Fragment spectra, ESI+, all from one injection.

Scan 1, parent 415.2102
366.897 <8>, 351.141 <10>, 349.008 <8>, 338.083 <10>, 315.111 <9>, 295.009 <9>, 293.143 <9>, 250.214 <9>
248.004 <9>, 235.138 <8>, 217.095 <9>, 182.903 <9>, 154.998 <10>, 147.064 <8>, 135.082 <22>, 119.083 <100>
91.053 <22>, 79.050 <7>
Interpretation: The ion is C24H31O6+. A better scan would help confirm this. Some main peaks are unassigned, so the spectrum may be mixed. Observed at 4.1 min.

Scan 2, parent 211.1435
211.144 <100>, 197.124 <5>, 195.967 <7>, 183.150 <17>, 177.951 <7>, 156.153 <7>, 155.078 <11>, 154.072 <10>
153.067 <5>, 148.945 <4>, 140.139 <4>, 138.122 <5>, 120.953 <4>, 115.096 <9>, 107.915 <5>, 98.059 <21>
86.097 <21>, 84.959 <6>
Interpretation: Ion C11H19N2O2+, likely [M+H]+ of C11H18N2O2; structure open. Observed at 4.8 min.

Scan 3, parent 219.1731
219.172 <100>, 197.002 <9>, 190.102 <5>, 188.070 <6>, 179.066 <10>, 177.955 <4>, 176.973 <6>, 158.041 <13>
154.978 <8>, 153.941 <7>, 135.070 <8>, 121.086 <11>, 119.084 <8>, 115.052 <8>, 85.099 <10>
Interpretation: Ion formula probably C15H23O+. A better scan would help confirm this. Observed at 5.0 min.

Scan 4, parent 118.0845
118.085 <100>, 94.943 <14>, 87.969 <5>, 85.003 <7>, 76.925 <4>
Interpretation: Likely inorganic or metal-containing ion. A better scan would help confirm this. Confidence 0.75. Observed at 5.3 min.

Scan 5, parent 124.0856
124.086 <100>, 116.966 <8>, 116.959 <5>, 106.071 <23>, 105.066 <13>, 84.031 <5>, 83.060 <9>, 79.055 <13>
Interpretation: The ion is C6H10N3+. A better scan would help confirm this. Observed at 6.5 min.

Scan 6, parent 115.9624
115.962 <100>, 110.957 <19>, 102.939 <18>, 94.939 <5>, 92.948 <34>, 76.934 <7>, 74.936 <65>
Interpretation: Likely inorganic or metal-containing ion. Confidence 0.80. Observed at 6.8 min.

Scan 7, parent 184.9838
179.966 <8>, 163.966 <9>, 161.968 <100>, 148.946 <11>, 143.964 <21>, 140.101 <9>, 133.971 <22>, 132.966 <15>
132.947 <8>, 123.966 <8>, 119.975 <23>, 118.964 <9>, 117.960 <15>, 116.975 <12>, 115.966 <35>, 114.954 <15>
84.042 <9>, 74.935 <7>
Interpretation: Likely inorganic or metal-containing ion. A better scan would help confirm this. Confidence 0.75. Observed at 7.2 min.

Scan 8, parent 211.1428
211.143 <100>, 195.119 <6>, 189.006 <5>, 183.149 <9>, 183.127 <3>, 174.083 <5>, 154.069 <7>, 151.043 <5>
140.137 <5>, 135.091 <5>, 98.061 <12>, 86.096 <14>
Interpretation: The ion is C11H19N2O2+. Class: Carboxylic acids and derivatives. A better scan would help confirm this. Confidence 0.93. Observed at 7.2 min.
Peak assignments: m/z 86.096 C5H12N+ | m/z 98.061 C5H8NO+ | m/z 135.091 C8H11N2+ | m/z 183.149 C10H19N2O+ | m/z 211.143 C11H19N2O2+ precursor
Possible structures for C11H18N2O2 [M+H]+ (probability): Cyclo(proline-leucine), CC(C)CC1NC(=O)C2CCCN2C1=O (0.21) | other (0.79)

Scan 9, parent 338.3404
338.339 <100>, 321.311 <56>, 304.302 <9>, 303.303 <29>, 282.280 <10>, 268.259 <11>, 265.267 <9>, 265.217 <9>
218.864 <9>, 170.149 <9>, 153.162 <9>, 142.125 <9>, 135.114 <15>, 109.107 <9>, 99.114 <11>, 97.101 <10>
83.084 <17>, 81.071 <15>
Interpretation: Ion formula probably C22H44NO+. Observed at 7.9 min.

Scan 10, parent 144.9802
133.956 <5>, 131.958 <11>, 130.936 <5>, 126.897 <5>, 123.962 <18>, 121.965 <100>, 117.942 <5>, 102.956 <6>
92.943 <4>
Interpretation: Likely inorganic or metal-containing ion. Confidence 0.80. Observed at 8.0 min.

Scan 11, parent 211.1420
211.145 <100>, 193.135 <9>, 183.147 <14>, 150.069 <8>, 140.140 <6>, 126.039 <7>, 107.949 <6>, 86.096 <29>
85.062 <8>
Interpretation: Ion C11H19N2O2+, likely [M+H]+ of C11H18N2O2; structure open. A better scan would help confirm this. Confidence 0.73. Observed at 8.3 min.
Peak assignments: m/z 86.096 C5H12N+ | m/z 183.147 C10H19N2O+ | m/z 193.135 C11H17N2O+ | m/z 211.145 C11H19N2O2+ precursor
Possible structures for C11H18N2O2 [M+H]+ (probability): Cyclo(proline-leucine), CC(C)CC1NC(=O)C2CCCN2C1=O (0.37) | CCCCC1NC(=O)C2CCCN2C1=O (0.05) | other (0.58)

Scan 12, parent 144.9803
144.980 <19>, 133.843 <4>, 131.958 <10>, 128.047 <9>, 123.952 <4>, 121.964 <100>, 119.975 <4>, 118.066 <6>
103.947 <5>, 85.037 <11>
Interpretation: Ion formula probably C2H7ClO3P+. A better scan would help confirm this. Some main peaks are unassigned, so the spectrum may be mixed. Observed at 8.3 min.

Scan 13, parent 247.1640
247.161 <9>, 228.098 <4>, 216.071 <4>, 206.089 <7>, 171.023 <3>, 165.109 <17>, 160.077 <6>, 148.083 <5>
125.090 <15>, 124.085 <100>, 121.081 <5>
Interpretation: The ion is C12H19N6+. A better scan would help confirm this. Confidence 0.90. Observed at 8.6 min.
Peak assignments: m/z 124.085 C6H10N3+

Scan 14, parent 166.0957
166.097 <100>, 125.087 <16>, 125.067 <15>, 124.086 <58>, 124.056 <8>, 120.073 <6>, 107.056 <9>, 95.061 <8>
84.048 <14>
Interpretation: Ion formula probably C8H12N3O+. A better scan would help confirm this. Observed at 8.8 min.

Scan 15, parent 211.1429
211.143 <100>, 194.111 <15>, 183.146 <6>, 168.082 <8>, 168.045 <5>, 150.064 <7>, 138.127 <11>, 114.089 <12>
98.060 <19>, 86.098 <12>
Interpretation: [M+H]+ of C11H18N2O2; a weak lead is Cyclo(proline-leucine), CC(C)CC1NC(=O)C2CCCN2C1=O or something close to it. Observed at 8.9 min.

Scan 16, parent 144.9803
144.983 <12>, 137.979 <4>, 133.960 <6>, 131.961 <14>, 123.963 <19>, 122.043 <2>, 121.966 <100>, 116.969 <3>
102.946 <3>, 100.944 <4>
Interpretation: Likely inorganic or metal-containing ion. Confidence 0.80. Observed at 8.9 min.

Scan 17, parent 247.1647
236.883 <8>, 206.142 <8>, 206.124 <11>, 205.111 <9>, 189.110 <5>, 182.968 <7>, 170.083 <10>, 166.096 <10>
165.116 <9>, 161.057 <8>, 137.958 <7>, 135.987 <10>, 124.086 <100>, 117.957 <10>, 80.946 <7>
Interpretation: The ion is C12H19N6+. A better scan would help confirm this. Confidence 0.96. Observed at 9.3 min.
Peak assignments: m/z 124.086 C6H10N3+ | m/z 161.057 C6H5N6+ | m/z 206.142 C10H16N5+

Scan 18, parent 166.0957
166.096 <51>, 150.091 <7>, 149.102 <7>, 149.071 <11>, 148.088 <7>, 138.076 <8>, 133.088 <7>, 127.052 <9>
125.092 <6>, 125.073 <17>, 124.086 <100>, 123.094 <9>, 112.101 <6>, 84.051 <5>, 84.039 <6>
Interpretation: Ion C8H12N3O+, likely [M+H]+ of C8H11N3O; structure open. Class: Organonitrogen compounds. A better scan would help confirm this. Confidence 0.84. Observed at 9.4 min.
Peak assignments: m/z 124.086 C6H10N3+ | m/z 148.088 C8H10N3+ | m/z 149.071 C8H9N2O+ | m/z 166.096 C8H12N3O+ precursor

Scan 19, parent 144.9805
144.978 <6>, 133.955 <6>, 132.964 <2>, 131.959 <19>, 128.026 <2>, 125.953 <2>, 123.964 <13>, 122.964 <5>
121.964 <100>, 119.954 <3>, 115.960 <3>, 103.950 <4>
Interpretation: Likely inorganic or metal-containing ion. Confidence 0.80. Observed at 9.4 min.

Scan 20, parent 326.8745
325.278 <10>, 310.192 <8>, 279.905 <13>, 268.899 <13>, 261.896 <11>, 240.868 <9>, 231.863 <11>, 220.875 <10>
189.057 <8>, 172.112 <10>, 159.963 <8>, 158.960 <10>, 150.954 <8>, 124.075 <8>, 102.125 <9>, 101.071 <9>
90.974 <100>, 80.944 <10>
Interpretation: Probably not a sample metabolite as such: salt cluster ion, C2H6O6Cl2Na4K+. A better scan would help confirm this. Confidence 0.92. Observed at 9.9 min.

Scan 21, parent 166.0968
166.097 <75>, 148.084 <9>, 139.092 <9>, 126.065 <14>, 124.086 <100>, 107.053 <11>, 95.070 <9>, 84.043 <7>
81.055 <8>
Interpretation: Ion C8H12N3O+, likely [M+H]+ of C8H11N3O; structure open. Class: Organonitrogen compounds. A better scan would help confirm this. Confidence 0.89. Observed at 9.9 min.
Peak assignments: m/z 84.043 C4H6NO+ | m/z 124.086 C6H10N3+ | m/z 126.065 C5H8N3O+ | m/z 166.097 C8H12N3O+ precursor
Possible structures for C8H11N3O [M+H]+ (probability): N-(2,5-dimethylpyrimidin-4-yl)acetamide, CC(=O)Nc1nc(C)ncc1C (in silico) (0.06) | N-(2,6-dimethylpyrimidin-4-yl)acetamide, CC(=O)Nc1cc(C)nc(C)n1 (in silico) (0.05) | N-(4,6-dimethylpyrimidin-2-yl)acetamide, CC(=O)Nc1nc(C)cc(C)n1 (0.05) | other (0.84)

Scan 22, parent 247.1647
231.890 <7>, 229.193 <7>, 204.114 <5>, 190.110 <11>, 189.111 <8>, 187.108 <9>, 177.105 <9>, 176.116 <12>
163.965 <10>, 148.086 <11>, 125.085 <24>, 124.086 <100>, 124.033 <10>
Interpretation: Ion formula probably C11H23N2O4+. Some main peaks are unassigned, so the spectrum may be mixed. Observed at 9.9 min.

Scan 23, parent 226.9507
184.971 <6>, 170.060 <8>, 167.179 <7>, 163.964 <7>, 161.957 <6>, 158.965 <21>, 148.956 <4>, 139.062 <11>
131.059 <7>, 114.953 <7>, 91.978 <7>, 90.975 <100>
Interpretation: Probably not a sample metabolite as such: salt cluster ion, C3HO4F3Na3+. A better scan would help confirm this. Confidence 0.95. Observed at 10.0 min.

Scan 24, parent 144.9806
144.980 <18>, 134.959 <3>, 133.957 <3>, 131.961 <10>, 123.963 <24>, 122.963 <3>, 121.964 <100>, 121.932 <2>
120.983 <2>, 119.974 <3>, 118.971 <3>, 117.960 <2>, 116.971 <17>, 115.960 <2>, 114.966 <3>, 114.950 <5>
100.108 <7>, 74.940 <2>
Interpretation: Likely inorganic or metal-containing ion. Confidence 0.80. Observed at 10.0 min.

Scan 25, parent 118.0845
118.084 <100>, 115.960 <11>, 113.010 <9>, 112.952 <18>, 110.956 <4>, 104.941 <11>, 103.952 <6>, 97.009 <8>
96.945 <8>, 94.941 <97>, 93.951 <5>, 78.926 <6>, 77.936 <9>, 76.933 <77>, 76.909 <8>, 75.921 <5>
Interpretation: Likely inorganic or metal-containing ion. A better scan would help confirm this. Confidence 0.77. Observed at 10.0 min.

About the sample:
Organism or sample type: Escherichia coli
Acquired on: maXis 4G
Preparation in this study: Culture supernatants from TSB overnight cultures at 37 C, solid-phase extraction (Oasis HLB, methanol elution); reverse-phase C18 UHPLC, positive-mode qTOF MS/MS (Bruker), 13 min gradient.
Medium: tryptic soy broth
Extract: solid-phase extraction, methanol eluate
Material: culture supernatant
Title: AMG Bloom Attack
Tags: bacteria, cultures, bloom
